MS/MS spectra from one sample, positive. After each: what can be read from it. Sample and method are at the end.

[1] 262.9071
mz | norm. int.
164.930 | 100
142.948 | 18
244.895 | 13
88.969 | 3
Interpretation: Likely inorganic or metal-containing ion. (p = 0.80).

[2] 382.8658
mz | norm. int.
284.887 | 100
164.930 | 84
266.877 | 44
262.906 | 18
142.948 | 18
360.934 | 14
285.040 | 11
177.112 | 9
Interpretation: Likely inorganic or metal-containing ion. (p = 0.80).

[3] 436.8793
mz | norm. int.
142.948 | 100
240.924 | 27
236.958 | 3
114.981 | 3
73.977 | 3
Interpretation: Likely inorganic or metal-containing ion. (p = 0.65).

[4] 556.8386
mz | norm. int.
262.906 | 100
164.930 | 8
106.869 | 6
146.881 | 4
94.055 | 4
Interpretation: Likely inorganic or metal-containing ion. (p = 0.65).

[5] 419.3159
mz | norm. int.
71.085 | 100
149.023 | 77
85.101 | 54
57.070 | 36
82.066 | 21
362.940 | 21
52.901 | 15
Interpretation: Formula: undetermined. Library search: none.

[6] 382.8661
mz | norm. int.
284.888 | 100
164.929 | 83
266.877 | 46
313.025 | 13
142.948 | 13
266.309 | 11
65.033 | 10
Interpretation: Likely inorganic or metal-containing ion. (p = 0.80).

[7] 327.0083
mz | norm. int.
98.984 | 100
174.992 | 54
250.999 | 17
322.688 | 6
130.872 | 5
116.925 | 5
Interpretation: Tentative composition C9H19Cl3O4P+. (p = 0.80).
Candidates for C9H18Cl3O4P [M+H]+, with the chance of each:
  Tris(2-chloropropyl) phosphate, CC(Cl)COP(=O)(OCC(C)Cl)OCC(C)Cl, p=0.39
  Tris(1-chloro-2-propyl)phosphate, CC(CCl)OP(=O)(OC(C)CCl)OC(C)CCl, p=0.17
  bis(1-chloropropan-2-yl) 2-chloropropyl phosphate, CC(Cl)COP(=O)(OC(C)CCl)OC(C)CCl, p=0.06
  1-chloropropan-2-yl bis(2-chloropropyl) phosphate, CC(Cl)COP(=O)(OCC(C)Cl)OC(C)CCl, p=0.04
  Tris(3-chloropropyl) phosphate, O=P(OCCCCl)(OCCCCl)OCCCCl, p=0.04
  none of these, p=0.30

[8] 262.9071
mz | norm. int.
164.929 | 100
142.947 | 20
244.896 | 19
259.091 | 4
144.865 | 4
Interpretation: Likely inorganic or metal-containing ion. (p = 0.80).

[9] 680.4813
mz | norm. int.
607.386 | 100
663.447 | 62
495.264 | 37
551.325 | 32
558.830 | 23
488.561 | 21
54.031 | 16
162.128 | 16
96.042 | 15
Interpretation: Tentative composition C42H67NO4P+. A better scan would help confirm this.

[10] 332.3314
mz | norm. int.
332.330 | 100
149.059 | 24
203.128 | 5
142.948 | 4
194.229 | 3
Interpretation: Tentative composition C23H42N+.

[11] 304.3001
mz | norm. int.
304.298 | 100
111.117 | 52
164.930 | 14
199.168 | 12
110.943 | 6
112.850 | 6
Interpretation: Tentative composition C21H38N+. (p = 0.88).
Assigned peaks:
  111.117: C8H15+
  304.298: C21H38N+ precursor

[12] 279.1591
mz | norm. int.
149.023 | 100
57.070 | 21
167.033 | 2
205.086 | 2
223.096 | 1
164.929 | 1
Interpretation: [M+H]+ of C16H22O4; a weak lead is Dibutyl phthalate, CCCCOC(=O)c1ccccc1C(=O)OCCCC or something close to it. Class: Benzene and substituted derivatives. (p = 0.55).
Candidates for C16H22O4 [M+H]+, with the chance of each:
  Dibutyl phthalate, CCCCOC(=O)c1ccccc1C(=O)OCCCC, p=0.55
  Diisobutyl phthalate, CC(C)COC(=O)c1ccccc1C(=O)OCC(C)C, p=0.11
  none of these, p=0.34
Assigned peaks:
  57.070: C4H9+
  149.023: C8H5O3+

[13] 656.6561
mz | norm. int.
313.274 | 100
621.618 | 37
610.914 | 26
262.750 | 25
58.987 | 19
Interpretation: Tentative composition C41H86NO4+. Class: Glycerolipids. (p = 0.74).
Assigned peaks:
  313.274: C19H37O3+
  621.618: C41H81O3+ (H2O + NH3 lost)

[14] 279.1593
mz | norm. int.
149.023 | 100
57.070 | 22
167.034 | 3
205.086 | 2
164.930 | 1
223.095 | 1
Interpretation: [M+H]+ of C16H22O4; a weak lead is Dibutyl phthalate, CCCCOC(=O)c1ccccc1C(=O)OCCCC or something close to it. Class: Benzene and substituted derivatives. (p = 0.55).
Candidates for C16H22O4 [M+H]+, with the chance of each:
  Dibutyl phthalate, CCCCOC(=O)c1ccccc1C(=O)OCCCC, p=0.55
  Diisobutyl phthalate, CC(C)COC(=O)c1ccccc1C(=O)OCC(C)C, p=0.11
  none of these, p=0.34
Assigned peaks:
  57.070: C4H9+
  149.023: C8H5O3+

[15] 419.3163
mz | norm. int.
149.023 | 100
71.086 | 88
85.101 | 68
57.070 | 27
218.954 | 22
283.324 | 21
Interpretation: Tentative formulas, best first: C26H43O4+ 0.78. If right, neutral C26H42O4, [M+H]+. If C26H43O4+: fragment formulas: 149.023 C8H5O3+, 85.101 C6H13+, 71.086 C5H11+, 57.070 C4H9+. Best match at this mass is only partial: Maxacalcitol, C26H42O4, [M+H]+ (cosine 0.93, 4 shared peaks).

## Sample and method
Source: Homo sapiens
MS platform: Thermo Q Exactive Orbitrap
Study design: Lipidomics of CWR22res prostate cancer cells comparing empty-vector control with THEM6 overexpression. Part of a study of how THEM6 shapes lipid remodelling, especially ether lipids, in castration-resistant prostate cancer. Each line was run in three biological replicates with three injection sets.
Genotype: THEM6 overexpression
Material: prostate cancer cells
Strain: CWR22res
Extract: butanol-methanol 1:1
This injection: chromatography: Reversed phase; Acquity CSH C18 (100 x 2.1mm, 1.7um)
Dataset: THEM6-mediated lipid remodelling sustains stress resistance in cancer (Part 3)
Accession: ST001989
